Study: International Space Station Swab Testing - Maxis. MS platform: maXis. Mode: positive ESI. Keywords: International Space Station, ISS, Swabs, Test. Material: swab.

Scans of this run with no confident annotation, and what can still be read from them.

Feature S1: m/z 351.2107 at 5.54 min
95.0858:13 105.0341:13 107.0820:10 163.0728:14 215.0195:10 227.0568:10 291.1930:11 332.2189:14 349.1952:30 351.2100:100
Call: Mass differences fit C2H4O2 to 291.1930. No confident formula. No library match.

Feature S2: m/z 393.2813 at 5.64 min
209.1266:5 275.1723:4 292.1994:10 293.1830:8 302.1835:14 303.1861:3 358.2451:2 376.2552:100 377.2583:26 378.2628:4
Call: Mass differences fit NH3 to 376.2552. No confident formula. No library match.

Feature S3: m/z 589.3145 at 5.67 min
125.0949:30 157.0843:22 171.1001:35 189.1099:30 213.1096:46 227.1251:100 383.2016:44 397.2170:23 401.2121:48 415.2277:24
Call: No confident formula. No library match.

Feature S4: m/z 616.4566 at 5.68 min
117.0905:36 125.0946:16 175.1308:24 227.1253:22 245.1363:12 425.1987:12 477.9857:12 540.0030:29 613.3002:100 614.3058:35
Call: Tentative composition C30H66NO11+. This ion alone may not settle the call. Some main peaks are unassigned, so the spectrum may be mixed.

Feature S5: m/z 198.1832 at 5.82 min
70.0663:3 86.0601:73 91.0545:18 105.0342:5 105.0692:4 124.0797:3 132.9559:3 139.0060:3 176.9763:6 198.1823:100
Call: Low-mass fragments fit 86.0601 C4H8NO+. Candidate ion formulas, none certain: C12H24NO+, score 0.31. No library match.

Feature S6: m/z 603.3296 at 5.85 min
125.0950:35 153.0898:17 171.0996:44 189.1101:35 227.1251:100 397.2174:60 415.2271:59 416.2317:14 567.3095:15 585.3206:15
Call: Tentative composition C30H49O12+. The selected precursor is its M+2 isotope peak.

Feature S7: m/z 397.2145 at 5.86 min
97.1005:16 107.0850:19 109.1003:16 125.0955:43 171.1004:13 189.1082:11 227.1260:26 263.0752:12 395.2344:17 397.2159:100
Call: Low-mass fragments fit 97.1005 C7H13+. Candidate ion formulas, none certain: C20H33N2O4S+, score 0.09. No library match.

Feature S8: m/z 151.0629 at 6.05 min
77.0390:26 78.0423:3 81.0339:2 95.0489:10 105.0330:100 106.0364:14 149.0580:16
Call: Candidate ion formulas, none certain: C6H7N4O+, score 0.26. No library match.
